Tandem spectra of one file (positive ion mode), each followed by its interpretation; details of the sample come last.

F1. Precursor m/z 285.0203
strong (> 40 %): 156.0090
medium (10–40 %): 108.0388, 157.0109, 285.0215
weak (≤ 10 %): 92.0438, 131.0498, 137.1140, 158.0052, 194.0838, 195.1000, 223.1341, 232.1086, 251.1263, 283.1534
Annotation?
Likely Sulfaclozine, Nc1ccc(S(=O)(=O)Nc2cncc(Cl)n2)cc1 or a close isomer (C10H9ClN4O2S, [M+H]+). This scan alone may not settle the call. Elutes at 2.6 min.
Candidates for C10H9ClN4O2S [M+H]+, with the chance of each: Sulfaclozine, Nc1ccc(S(=O)(=O)Nc2cncc(Cl)n2)cc1, p=32%; Sulfachloropyridazine, Nc1ccc(S(=O)(=O)Nc2ccc(Cl)nn2)cc1, p=32%; something else, p=36%

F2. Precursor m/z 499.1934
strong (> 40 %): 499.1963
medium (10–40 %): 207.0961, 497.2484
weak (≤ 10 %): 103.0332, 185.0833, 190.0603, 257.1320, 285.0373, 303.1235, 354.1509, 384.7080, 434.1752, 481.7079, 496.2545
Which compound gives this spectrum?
Ion formula probably C25H32NaO9+. This ion alone may not settle the call. Elutes at 2.5 min.

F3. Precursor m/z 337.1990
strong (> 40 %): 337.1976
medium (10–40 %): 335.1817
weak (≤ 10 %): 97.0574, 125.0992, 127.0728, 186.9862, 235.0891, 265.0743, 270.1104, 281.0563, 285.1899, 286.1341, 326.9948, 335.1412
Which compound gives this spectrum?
Ion formula probably C17H30NaO5+. This spectrum alone may not be enough to confirm it. Elutes at 2.9 min.

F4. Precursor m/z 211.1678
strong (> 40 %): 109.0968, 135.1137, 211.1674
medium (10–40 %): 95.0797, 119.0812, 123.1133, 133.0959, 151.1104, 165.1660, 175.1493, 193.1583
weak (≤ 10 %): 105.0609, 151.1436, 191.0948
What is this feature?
Composition C13H23O2+; not identified further. This scan alone may not settle the call. Much of the strong signal is not assigned to this ion. Elutes at 2.8 min.

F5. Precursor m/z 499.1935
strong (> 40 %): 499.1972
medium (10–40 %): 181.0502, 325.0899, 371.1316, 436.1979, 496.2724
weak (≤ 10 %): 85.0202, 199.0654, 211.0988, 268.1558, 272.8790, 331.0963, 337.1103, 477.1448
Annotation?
Ion formula probably C25H32NaO9+. This ion alone may not settle the call. Elutes at 2.7 min.

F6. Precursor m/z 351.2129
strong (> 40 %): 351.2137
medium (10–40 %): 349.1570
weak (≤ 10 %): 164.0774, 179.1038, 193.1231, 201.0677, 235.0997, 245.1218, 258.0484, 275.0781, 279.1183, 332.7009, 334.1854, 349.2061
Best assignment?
Ion formula probably C18H32NaO5+. This scan alone may not settle the call. Elutes at 3.2 min.

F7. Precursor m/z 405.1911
strong (> 40 %): 167.0694 [C9H11O3+]
medium (10–40 %): 163.0720, 168.0725, 193.0854 [C11H13O3+], 355.1592, 387.1855, 405.1909 [precursor]
weak (≤ 10 %): 173.0538, 179.0699 [C10H11O3+], 187.0732 [C12H11O2+], 207.0995 [C12H15O3+], 219.1062, 275.1369, 356.1623
What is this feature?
Ion C22H29O7+, likely [M+H]+ of C22H28O7; structure open. Elutes at 2.7 min.
Candidates, with the chance of each: 5,5'-Dimethoxysecoisolariciresinol, COc1cc(CC(CO)C(CO)Cc2cc(OC)c(O)c(OC)c2)cc(OC)c1O as [M+H-H2O]+, p=8%; COc1cc(CC2COCC2Cc2cc(OC)c(O)c(OC)c2)cc(OC)c1O as [M+H]+ (in silico), p=7%; COc1cc(CCC(=O)CC(O)CCc2cc(OC)c(O)c(OC)c2)ccc1O as [M+H]+, p=4%; COc1cc(CCC2CC(O)CC(c3cc(OC)c(O)c(OC)c3)O2)ccc1O as [M+H]+, p=4%; something else, p=77%

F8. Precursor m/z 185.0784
strong (> 40 %): 153.0527 [C8H9O3+ (loss of CH4O)], 185.0783 [precursor]
medium (10–40 %): 154.0597
weak (≤ 10 %): 107.0839 [C8H11+ (loss of CH2O4)], 123.0850, 125.0565, 125.9850, 134.0043, 139.0759 [C8H11O2+ (loss of CH2O2)], 149.0633, 155.0616, 159.9562, 167.9911, 170.0588
Best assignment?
Likely 3,4,5-Trimethoxyphenol, COc1cc(O)cc(OC)c1OC or a close isomer (C9H12O4, [M+H]+). Elutes at 2.3 min.
Candidates for C9H12O4 [M+H]+, with the chance of each: 3,4,5-Trimethoxyphenol, COc1cc(O)cc(OC)c1OC, p=34%; 2,4,5-trimethoxyphenol, COc1cc(OC)c(OC)cc1O, p=15%; 2,3,5-trimethoxyphenol, COc1cc(O)c(OC)c(OC)c1, p=4%; 2,4,6-Trimethoxyphenol, COc1cc(OC)c(O)c(OC)c1, p=4%; something else, p=43%

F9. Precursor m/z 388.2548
strong (> 40 %): 207.1362 [C13H19O2+], 371.2283 [C16H35O9+ (loss of NH3)]
medium (10–40 %): 113.0549, 133.0820, 149.0915, 161.1260, 179.1464, 207.1690, 208.1388, 221.1363, 261.0799, 327.2039, 386.1755, 388.2594
What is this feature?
Likely Octaethylene glycol, OCCOCCOCCOCCOCCOCCOCCOCCO (C16H34O9, [M+NH4]+). Likely class: Organooxygen compounds. This scan alone may not settle the call. Elutes at 2.4 min.
Candidates for C16H34O9 [M+NH4]+, with the chance of each: Octaethylene glycol, OCCOCCOCCOCCOCCOCCOCCOCCO, p=85%; something else, p=15%

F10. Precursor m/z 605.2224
strong (> 40 %): 605.2193 [precursor]
weak (≤ 10 %): 119.0235, 181.0613 [C11H10NaO+], 267.1508, 295.1686, 312.0464, 320.1145, 337.1024 [C18H18NaO5+], 358.2232, 372.1323, 431.0411, 531.1508, 563.0224, 592.5319
Annotation?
Composition C28H38NaO13+; not identified further. Likely class: Lignan glycosides. This scan alone may not settle the call. Elutes at 2.6 min.

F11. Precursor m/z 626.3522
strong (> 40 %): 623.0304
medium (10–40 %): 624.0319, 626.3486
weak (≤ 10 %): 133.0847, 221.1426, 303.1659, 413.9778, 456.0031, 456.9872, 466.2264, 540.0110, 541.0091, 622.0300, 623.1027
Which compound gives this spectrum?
Ion formula probably C32H52NO11+. This scan alone may not settle the call. Much of the strong signal is not assigned to this ion. Elutes at 3.0 min.

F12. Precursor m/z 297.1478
strong (> 40 %): 237.0884 [C16H13O2+ (loss of C3H8O)], 279.1364 [C19H19O2+ (loss of H2O)], 297.1477 [precursor]
medium (10–40 %): 211.0744 [C14H11O2+ (loss of C5H10O)], 223.0717, 280.1396
weak (≤ 10 %): 99.0772, 137.1297, 197.0560, 214.1005, 218.0703, 224.0802, 267.0824, 279.1691
Best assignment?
Ion formula probably C19H21O3+. Elutes at 2.9 min.

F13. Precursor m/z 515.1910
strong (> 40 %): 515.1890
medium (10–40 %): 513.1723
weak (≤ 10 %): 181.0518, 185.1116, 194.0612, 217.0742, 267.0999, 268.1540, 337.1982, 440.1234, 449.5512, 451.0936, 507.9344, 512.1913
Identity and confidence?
Ion formula probably C25H32NaO10+. This ion alone may not settle the call. Elutes at 2.6 min.

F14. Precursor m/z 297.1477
strong (> 40 %): 279.1385 [C19H19O2+ (loss of H2O)], 297.1477
medium (10–40 %): 99.0764, 213.0889 [C14H13O2+ (loss of C5H8O)], 223.0743 [C15H11O2+ (loss of C4H10O)], 237.0897 [C16H13O2+ (loss of C3H8O)], 251.1029 [C17H15O2+ (loss of C2H6O)], 280.1406
weak (≤ 10 %): 167.0654, 183.0781 [C13H11O+], 197.0631, 199.0754 [C13H11O2+ (loss of C6H10O)], 219.1204, 261.1280 [C19H17O+ (loss of 2 H2O)]
Annotation?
Ion formula probably C19H21O3+. Elutes at 2.9 min.

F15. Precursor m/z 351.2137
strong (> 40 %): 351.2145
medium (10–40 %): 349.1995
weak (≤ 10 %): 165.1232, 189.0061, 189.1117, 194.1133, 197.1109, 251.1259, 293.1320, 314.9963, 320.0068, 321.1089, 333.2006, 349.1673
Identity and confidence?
Ion formula probably C18H32NaO5+. This scan alone may not settle the call. Elutes at 3.2 min.

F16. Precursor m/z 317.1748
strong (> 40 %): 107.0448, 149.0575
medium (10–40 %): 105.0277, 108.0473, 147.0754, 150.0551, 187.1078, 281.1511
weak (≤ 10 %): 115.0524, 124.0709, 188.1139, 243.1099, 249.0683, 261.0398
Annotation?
Ion C19H25O4+, likely [M+H]+ of C19H24O4; structure open. Much of the strong signal is not assigned to this ion. Elutes at 2.8 min.

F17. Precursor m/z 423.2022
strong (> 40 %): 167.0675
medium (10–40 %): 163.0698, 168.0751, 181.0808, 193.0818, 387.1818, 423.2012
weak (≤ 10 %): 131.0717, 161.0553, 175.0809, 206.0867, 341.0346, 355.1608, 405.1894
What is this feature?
Ion formula probably C22H31O8+. This ion alone may not settle the call. Much of the strong signal is not assigned to this ion. Elutes at 2.7 min.

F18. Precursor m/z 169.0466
strong (> 40 %): 141.0520 [C5H10NaO3+ (loss of CO)], 169.0476 [precursor]
medium (10–40 %): 109.0254 [C4H6NaO2+ (loss of C2H4O2)], 125.0546, 126.0277
weak (≤ 10 %): 105.0435, 127.0391 [C6H7O3+ (loss of H3NaO)], 134.0565, 146.9939, 151.0700, 160.0428
Best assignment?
Ion formula probably C6H10NaO4+. This scan alone may not settle the call. Elutes at 2.2 min.

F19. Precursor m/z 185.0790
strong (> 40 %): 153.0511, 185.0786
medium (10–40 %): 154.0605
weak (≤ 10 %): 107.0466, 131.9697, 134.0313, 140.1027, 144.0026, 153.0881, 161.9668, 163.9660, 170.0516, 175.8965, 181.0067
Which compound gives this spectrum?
Composition C9H13O4+; not identified further. This scan alone may not settle the call. Elutes at 2.3 min.

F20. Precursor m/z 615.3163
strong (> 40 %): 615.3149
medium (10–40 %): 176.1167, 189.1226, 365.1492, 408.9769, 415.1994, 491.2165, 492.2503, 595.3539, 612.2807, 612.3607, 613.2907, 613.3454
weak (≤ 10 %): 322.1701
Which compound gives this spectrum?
Composition C33H44N4NaO6+; not identified further. This scan alone may not settle the call. Elutes at 3.1 min.

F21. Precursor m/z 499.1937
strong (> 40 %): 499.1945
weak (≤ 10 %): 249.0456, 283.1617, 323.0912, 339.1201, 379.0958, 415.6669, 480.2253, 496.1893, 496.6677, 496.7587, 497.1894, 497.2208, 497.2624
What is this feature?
Composition C25H32NaO9+; not identified further. This ion alone may not settle the call. Elutes at 2.9 min.

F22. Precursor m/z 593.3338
strong (> 40 %): 593.3332 [precursor]
medium (10–40 %): 343.1649, 344.1719, 468.2489, 470.2638, 591.3182
weak (≤ 10 %): 180.0990, 285.1591 [C17H21N2O2+], 345.1787, 346.1819, 466.2330, 467.2398 [C28H35O6+], 469.2568 [C28H37O6+], 471.2663
Which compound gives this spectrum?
Ion C33H45N4O6+, likely [M+H]+ of C33H44N4O6; structure open. Elutes at 3.1 min.
Candidates for C33H44N4O6 [M+H]+, with the chance of each: CCC1=C(C)C(=O)NC1CC1=NC(=Cc2[nH]c(CC3NC(=O)C(CC)C3C)c(C)c2CCC(=O)O)C(CCC(=O)O)=C1C (in silico), p=12%; CCC=C(C)C(Cc1[nH]c(C=C2N=C(CC3NC(=O)C(C)=C3CC)C(C)=C2CCC(=O)O)c(CCC(=O)O)c1C)NC=O, p=4%; something else, p=84%

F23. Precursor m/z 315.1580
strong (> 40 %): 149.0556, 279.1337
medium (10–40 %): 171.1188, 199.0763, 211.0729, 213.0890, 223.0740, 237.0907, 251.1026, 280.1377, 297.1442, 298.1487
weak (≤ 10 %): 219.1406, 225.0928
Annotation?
Composition C19H23O4+; not identified further. This scan alone may not settle the call. Much of the strong signal is not assigned to this ion. Elutes at 2.9 min.

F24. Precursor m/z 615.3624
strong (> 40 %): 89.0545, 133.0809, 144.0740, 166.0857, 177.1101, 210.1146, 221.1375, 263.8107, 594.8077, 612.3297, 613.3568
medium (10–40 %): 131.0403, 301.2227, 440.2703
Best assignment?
Ion formula probably C34H51N2O8+. This ion alone may not settle the call. Elutes at 3.0 min.

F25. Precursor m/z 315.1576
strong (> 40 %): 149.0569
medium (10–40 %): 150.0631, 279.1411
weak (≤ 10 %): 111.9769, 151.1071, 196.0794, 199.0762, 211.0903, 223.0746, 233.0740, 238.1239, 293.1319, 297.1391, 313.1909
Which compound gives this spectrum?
Composition C19H23O4+; not identified further. This scan alone may not settle the call. Much of the strong signal is not assigned to this ion. Elutes at 2.9 min.

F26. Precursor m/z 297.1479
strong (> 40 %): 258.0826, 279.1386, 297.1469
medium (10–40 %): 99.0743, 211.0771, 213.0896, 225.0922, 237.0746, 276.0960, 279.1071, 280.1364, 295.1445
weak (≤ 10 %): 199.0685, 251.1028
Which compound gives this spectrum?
Ion formula probably C19H21O3+. Elutes at 2.7 min.

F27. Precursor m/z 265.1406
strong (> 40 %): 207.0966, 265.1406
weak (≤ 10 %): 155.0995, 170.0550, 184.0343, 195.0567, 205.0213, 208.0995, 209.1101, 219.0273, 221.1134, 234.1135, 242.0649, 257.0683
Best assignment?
Ion formula probably C15H21O4+. This scan alone may not settle the call. Elutes at 2.6 min.

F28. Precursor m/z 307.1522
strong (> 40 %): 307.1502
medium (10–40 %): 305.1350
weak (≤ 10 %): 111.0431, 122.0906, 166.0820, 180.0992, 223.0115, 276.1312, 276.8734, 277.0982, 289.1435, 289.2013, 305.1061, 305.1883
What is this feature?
Ion formula probably C15H24NaO5+. This scan alone may not settle the call. Elutes at 2.8 min.

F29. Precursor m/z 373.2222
strong (> 40 %): 211.1681 [C13H23O2+]
medium (10–40 %): 135.1145 [C10H15+], 175.1468 [C13H19+], 193.1547, 212.1694
weak (≤ 10 %): 109.0976, 119.0832, 133.0951, 137.0915, 149.0583, 149.1278, 151.1112, 153.1292, 194.1585
Identity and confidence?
Ion C19H33O7+, likely [M+H]+ of C19H32O7; structure open. This scan alone may not settle the call. Elutes at 2.8 min.

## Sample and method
Organism: Homo sapiens
Instrument: maXis
Material: feces
Clinical group: healthy
Study: DrugMetabolism
Accession: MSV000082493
